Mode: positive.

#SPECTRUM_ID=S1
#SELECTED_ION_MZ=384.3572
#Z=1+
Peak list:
m=116.053 h=61
m=129.102 h=179 (C6H13N2O+)
m=172.115 h=88
m=268.263 h=999 (C17H34NO+ loss of C5H12N2O)
m=269.266 h=80
m=313.321 h=452 (C19H41N2O+ loss of C3H5NO)
m=314.324 h=46
ID: Ion formula probably C22H46N3O2+. Eluted at 35.2 min.

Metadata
Source given for the study: environmental samples
Sample: method: carboxylic derivatization
Title: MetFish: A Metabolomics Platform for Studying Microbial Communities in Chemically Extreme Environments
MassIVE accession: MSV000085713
